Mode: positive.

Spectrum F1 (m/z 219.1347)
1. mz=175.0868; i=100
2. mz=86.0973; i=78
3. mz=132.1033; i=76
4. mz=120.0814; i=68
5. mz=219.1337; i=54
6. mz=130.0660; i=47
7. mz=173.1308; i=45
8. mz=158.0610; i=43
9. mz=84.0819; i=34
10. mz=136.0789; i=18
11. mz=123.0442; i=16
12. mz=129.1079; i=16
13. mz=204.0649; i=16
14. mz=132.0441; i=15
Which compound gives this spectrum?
Ion formula C9H19N2O4+; adduct and structure open. A better scan would help confirm this. It comes off at 45 s.

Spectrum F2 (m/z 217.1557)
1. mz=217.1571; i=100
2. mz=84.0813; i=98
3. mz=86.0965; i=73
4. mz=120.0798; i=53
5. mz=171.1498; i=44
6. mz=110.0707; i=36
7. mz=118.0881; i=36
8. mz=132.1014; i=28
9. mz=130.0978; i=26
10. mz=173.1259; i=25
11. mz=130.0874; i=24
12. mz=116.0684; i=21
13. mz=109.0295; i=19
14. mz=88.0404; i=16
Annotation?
Losses from the precursor: CH2O2 to 171.1498. Low-mass fragments fit 130.0874 C6H12NO2+, 88.0404 C3H6NO2+, 86.0965 C5H12N+, 84.0813 C5H10N+. Often a marker: 86.0965 (leucine or isoleucine immonium), 84.0813 (lysine or pipecolate immonium); isomers are possible. Formula: undetermined. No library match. It comes off at 37 s.

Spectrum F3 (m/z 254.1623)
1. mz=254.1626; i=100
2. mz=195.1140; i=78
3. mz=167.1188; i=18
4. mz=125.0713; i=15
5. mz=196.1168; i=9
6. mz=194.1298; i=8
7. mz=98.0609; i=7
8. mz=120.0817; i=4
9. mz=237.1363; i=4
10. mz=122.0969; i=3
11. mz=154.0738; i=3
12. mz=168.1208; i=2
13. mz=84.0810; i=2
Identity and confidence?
Assigned ions: 195.1140 C10H15N2O2+, 167.1188 C9H15N2O+, 125.0713 C6H9N2O+. Tentatively Verpacamide A, NC(N)=NCCCC1NC(=O)C2CCCN2C1=O or a related isomer (C11H19N5O2, [M+H]+). Class: Carboxylic acids and derivatives. It comes off at 35 s.
Ranked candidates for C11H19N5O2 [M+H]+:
- Verpacamide A, NC(N)=NCCCC1NC(=O)C2CCCN2C1=O 68%
- something else 32%

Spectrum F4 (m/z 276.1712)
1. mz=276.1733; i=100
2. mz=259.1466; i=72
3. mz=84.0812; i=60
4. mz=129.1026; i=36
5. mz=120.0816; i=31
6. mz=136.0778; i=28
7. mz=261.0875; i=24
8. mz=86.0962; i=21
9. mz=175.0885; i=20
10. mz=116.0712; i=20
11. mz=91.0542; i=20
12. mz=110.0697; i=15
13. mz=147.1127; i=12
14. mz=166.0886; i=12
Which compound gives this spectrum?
Low-mass fragments fit 120.0816 C8H10N+, 116.0712 C5H10NO2+, 91.0542 C7H7+, 86.0962 C5H12N+, 84.0812 C5H10N+. Often a marker: 120.0816 (phenylalanine immonium), 91.0542 (benzyl or tropylium), 86.0962 (leucine or isoleucine immonium); isomers are possible. Formula: undetermined. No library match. It comes off at 48 s.

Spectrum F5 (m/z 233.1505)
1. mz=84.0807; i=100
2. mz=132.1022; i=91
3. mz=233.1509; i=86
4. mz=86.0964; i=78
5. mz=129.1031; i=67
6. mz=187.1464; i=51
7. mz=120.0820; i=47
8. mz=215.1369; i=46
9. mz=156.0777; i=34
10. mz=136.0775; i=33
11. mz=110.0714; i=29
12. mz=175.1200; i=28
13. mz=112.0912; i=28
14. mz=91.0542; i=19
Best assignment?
Assigned ions: 132.1022 C6H14NO2+, 84.0807 C5H10N+. Ion C10H21N2O4+, likely [M+H]+ of C10H20N2O4; structure open. Class: Carboxylic acids and derivatives. It comes off at 44 s.

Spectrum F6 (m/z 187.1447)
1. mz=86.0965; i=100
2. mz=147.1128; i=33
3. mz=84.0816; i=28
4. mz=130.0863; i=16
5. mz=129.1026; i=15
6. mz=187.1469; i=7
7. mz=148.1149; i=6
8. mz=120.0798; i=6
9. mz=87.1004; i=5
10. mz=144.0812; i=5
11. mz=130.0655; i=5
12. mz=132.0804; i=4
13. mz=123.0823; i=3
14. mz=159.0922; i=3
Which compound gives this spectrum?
Assigned ions: 147.1128 C6H15N2O2+, 130.0863 C6H12NO2+, 129.1026 C6H13N2O+, 86.0965 C5H12N+, 84.0816 C5H10N+. Ion C9H19N2O2+, likely [M+H]+ of C9H18N2O2; structure open. It comes off at 40 s.

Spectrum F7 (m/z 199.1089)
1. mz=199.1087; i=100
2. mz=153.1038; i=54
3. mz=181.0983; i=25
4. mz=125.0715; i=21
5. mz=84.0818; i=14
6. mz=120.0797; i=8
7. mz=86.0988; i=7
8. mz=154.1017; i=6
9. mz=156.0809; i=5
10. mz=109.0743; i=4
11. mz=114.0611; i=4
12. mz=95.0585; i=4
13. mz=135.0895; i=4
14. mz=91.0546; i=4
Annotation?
Losses from the precursor: H2O to 181.0983, CH2O2 to 153.1038. Ion formula C9H15N2O3+; adduct and structure open. A better scan would help confirm this. It comes off at 38 s.

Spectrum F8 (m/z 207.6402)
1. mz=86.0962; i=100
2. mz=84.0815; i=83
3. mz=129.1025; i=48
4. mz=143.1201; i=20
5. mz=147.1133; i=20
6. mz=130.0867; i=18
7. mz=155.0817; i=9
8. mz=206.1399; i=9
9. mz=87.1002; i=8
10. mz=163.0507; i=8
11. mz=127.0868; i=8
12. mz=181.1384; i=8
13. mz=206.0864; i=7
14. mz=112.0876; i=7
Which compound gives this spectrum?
Formula: undetermined. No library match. It comes off at 47 s.

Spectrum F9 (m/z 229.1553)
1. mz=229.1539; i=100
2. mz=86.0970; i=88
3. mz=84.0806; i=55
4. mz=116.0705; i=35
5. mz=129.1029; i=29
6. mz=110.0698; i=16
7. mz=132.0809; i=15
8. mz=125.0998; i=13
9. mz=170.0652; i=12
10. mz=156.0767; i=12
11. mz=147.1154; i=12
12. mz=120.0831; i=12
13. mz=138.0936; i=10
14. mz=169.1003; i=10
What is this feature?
Fragments: 116.0705 C5H10NO2+, 86.0970 C5H12N+, 84.0806 C5H10N+. Ion C11H21N2O3+, likely [M+H]+ of C11H20N2O3; structure open. Class: Carboxylic acids and derivatives. It comes off at 49 s.

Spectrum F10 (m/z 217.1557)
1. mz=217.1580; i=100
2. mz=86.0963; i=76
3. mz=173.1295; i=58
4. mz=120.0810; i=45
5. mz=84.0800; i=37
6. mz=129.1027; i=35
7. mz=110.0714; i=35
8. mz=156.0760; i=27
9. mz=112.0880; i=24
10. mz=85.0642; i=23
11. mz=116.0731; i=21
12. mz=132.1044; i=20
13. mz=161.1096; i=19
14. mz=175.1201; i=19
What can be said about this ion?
Low-mass fragments fit 129.1027 C6H13N2O+, 86.0963 C5H12N+, 84.0800 C5H10N+. Often a marker: 86.0963 (leucine or isoleucine immonium), 84.0800 (lysine or pipecolate immonium); isomers are possible. Candidate ion formulas, none certain: C10H21N2O3+, score 0.16. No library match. It comes off at 37 s.

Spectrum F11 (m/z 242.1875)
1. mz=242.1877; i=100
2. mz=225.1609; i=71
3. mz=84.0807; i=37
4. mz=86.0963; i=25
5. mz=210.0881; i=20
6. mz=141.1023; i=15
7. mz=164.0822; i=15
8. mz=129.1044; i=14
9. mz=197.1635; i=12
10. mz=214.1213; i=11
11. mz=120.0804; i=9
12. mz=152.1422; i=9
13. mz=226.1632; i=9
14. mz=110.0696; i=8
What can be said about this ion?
Losses from the precursor: NH3 to 225.1609. Tentative composition C12H24N3O2+. A better scan would help confirm this. It comes off at 39 s.

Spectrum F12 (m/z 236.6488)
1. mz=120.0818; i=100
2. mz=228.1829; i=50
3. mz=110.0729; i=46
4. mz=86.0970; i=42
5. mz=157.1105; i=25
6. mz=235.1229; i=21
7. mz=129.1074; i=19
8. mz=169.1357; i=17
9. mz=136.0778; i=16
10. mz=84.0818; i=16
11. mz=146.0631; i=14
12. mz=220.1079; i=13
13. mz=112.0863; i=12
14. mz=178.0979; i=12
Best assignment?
Formula: undetermined. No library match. It comes off at 44 s.

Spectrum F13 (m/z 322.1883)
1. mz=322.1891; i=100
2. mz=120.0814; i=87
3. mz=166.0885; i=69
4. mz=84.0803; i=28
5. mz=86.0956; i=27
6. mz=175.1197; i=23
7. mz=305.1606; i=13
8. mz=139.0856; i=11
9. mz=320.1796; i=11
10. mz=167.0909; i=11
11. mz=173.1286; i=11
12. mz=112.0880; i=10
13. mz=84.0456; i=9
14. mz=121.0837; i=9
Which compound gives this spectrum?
Losses from the precursor: NH3 to 305.1606. Main product ions: 175.1197 C6H15N4O2+, 120.0814 C8H10N+, 86.0956 C5H12N+, 84.0803 C5H10N+. Likely N=C(N)NCCCC(NC(=O)C(N)Cc1ccccc1)C(=O)O or a close isomer (C15H23N5O3, [M+H]+). Class: Carboxylic acids and derivatives. It comes off at 42 s.
Ranked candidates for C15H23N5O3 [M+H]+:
- N=C(N)NCCCC(NC(=O)C(N)Cc1ccccc1)C(=O)O 43%
- something else 57%

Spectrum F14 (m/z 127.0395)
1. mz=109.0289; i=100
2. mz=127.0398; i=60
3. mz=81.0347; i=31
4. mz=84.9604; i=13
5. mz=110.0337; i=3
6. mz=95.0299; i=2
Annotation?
Losses from the precursor: H2O to 109.0289, CH2O2 to 81.0347. Ion formula C6H7O3+; adduct and structure open. A better scan would help confirm this. It comes off at 41 s.

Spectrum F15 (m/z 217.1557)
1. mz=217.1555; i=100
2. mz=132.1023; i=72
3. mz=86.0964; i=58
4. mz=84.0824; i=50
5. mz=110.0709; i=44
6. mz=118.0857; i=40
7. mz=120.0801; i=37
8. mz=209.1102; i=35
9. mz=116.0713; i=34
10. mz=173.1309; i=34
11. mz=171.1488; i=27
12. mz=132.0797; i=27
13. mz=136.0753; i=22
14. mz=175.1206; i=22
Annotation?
Main product ions: 132.1023 C6H14NO2+, 86.0964 C5H12N+. Tentative composition C10H21N2O3+. It comes off at 39 s.

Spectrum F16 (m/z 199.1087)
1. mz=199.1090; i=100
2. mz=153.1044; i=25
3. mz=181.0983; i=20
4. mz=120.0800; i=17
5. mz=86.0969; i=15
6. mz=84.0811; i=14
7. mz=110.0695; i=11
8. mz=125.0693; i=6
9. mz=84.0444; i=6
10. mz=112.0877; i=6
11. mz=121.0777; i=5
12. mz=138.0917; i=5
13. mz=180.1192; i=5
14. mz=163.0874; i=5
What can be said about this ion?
Losses from the precursor: H2O to 181.0983, 2 H2O to 163.0874. Peaks explained: 181.0983 C9H13N2O2+, 120.0800 C8H10N+. Tentative composition C9H15N2O3+. It comes off at 37 s.

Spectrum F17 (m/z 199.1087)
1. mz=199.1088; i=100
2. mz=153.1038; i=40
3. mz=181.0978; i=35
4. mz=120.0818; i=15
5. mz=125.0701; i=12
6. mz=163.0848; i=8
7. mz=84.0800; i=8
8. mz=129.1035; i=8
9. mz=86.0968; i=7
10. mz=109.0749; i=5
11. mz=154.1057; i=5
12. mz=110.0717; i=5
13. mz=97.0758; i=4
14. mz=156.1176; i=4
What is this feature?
Losses from the precursor: H2O to 181.0978, CH2O2 to 153.1038. Ion formula C9H15N2O3+; adduct and structure open. A better scan would help confirm this. It comes off at 39 s.

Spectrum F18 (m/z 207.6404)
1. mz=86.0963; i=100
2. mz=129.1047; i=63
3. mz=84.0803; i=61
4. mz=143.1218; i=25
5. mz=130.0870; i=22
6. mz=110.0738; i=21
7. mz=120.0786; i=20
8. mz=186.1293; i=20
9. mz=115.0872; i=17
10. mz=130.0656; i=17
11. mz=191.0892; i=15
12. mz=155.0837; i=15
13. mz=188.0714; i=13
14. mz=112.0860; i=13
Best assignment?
Formula: undetermined. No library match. It comes off at 47 s.

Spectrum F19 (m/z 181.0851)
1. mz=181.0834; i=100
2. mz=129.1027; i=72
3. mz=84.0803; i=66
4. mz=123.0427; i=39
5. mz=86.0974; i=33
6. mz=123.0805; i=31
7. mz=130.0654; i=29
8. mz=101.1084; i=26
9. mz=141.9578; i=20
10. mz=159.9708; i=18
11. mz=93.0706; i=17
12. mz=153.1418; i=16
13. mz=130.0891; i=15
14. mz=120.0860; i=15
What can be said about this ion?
Low-mass fragments fit 130.0654 C9H8N+, 101.1084 C5H13N2+, 93.0706 C7H9+. Often a marker: 130.0654 (indole methylene); isomers are possible. Formula: undetermined. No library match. It comes off at 48 s.

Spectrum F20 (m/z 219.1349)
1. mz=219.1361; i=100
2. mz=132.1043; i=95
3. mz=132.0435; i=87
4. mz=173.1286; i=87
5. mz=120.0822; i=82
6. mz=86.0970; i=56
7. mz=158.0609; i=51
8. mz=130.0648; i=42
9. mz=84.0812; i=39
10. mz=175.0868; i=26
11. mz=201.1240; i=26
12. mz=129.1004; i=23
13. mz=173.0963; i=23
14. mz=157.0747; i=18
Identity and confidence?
Losses from the precursor: H2O to 201.1240, CH2O2 to 173.1286. Low-mass fragments fit 86.0970 C5H12N+, 84.0812 C5H10N+. Often a marker: 86.0970 (leucine or isoleucine immonium), 84.0812 (lysine or pipecolate immonium); isomers are possible. Formula: undetermined. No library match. It comes off at 43 s.

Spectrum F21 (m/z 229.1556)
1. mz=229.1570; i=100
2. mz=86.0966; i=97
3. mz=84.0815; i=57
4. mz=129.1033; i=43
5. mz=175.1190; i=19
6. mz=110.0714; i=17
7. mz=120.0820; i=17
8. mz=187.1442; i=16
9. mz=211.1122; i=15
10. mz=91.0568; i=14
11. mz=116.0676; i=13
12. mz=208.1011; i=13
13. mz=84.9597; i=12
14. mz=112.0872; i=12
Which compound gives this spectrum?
Losses from the precursor: C2H2O to 187.1442. Low-mass fragments fit 129.1033 C6H13N2O+, 86.0966 C5H12N+, 84.0815 C5H10N+. Often a marker: 86.0966 (leucine or isoleucine immonium), 84.0815 (lysine or pipecolate immonium); isomers are possible. Candidate ion formulas, none certain: C11H21N2O3+, score 0.31. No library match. It comes off at 47 s.

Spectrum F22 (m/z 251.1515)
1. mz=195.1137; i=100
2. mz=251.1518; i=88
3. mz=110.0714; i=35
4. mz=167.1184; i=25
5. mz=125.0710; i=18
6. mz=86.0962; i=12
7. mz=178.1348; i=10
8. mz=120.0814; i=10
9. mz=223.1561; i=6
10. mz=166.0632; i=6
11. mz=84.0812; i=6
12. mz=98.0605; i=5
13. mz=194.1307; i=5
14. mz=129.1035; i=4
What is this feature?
Ion C12H19N4O2+, likely [M+H]+ of C12H18N4O2; structure open. A better scan would help confirm this. It comes off at 36 s.
Ranked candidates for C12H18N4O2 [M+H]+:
- Cyclo(histidyl-leucyl), CC(C)CC1NC(=O)C(Cc2cnc[nH]2)NC1=O 30%
- something else 70%

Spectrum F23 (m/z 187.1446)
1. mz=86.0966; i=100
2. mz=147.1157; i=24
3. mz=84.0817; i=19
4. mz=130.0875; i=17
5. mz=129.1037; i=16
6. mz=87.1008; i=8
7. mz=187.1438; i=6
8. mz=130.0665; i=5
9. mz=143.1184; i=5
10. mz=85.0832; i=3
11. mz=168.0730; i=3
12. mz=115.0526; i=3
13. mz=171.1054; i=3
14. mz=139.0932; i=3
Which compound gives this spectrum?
Ion C9H19N2O2+, likely [M+H]+ of C9H18N2O2; structure open. A better scan would help confirm this. It comes off at 42 s.

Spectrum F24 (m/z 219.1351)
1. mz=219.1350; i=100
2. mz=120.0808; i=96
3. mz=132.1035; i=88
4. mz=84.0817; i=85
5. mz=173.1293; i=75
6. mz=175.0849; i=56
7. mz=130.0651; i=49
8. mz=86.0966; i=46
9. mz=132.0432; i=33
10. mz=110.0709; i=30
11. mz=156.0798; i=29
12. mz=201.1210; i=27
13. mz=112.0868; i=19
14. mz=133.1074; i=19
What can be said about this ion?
Losses from the precursor: CH2O2 to 173.1293. Fragment formulas: 173.1293 C8H17N2O2+, 130.0651 C9H8N+, 120.0808 C8H10N+, 84.0817 C5H10N+. Tentatively Serylleucine, CC(C)CC(NC(=O)C(N)CO)C(=O)O or a related isomer (C9H18N2O4, [M+H]+). Class: Carboxylic acids and derivatives. It comes off at 44 s.
Ranked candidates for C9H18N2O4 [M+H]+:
- Serylleucine, CC(C)CC(NC(=O)C(N)CO)C(=O)O 54%
- Ser-Ile, CCC(C)C(NC(=O)C(N)CO)C(=O)O 7%
- something else 39%

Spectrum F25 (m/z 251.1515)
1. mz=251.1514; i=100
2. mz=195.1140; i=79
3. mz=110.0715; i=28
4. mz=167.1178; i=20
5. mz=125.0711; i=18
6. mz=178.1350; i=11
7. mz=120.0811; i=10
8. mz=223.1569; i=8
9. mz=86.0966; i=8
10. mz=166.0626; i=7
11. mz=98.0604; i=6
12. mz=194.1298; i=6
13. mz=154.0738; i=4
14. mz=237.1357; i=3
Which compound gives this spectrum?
Losses from the precursor: CO to 223.1569. Fragment formulas: 195.1140 C10H15N2O2+, 167.1178 C9H15N2O+, 110.0715 C5H8N3+. Ion C12H19N4O2+, likely [M+H]+ of C12H18N4O2; structure open. Class: Carboxylic acids and derivatives. It comes off at 37 s.
Ranked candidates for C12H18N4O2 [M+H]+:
- Cyclo(histidyl-leucyl), CC(C)CC1NC(=O)C(Cc2cnc[nH]2)NC1=O 37%
- something else 63%

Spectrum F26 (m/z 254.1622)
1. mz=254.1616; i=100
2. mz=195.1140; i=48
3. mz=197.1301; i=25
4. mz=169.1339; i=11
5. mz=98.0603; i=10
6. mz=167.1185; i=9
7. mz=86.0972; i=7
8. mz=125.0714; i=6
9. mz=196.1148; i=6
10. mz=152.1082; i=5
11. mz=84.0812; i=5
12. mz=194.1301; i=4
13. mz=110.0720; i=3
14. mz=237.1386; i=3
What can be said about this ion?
Assigned ions: 197.1301 C10H17N2O2+, 195.1140 C10H15N2O2+, 169.1339 C9H17N2O+. Tentatively Verpacamide A, NC(N)=NCCCC1NC(=O)C2CCCN2C1=O or a related isomer (C11H19N5O2, [M+H]+). It comes off at 43 s.
Ranked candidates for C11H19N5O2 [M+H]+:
- Verpacamide A, NC(N)=NCCCC1NC(=O)C2CCCN2C1=O 60%
- something else 40%

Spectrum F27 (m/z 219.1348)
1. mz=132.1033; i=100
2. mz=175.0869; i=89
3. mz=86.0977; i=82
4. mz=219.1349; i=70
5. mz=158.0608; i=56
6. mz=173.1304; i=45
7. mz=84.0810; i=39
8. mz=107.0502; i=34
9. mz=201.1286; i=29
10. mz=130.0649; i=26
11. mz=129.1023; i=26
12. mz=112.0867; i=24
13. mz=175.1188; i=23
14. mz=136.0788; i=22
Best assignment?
Ion formula C9H19N2O4+; adduct and structure open. A better scan would help confirm this. It comes off at 45 s.

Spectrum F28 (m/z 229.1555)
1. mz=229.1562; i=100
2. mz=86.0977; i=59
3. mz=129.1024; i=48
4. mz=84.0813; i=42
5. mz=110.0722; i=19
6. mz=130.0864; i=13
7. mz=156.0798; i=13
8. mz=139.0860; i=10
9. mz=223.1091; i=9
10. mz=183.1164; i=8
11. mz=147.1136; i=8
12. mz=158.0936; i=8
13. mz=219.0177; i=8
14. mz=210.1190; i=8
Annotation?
Ion formula C11H21N2O3+; adduct and structure open. A better scan would help confirm this. It comes off at 48 s.

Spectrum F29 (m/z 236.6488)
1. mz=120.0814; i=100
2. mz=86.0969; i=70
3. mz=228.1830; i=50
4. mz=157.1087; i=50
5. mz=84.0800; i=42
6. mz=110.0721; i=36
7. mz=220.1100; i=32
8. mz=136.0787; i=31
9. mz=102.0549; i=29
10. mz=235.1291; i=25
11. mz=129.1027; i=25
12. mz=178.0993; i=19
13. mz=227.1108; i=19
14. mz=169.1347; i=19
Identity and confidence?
Formula: undetermined. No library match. It comes off at 43 s.

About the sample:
Instrument: maXis
Sample metadata: method: maXis; run type: blank
Dataset: UCSF E lenta cultures of 30 isolates
Keywords: culture
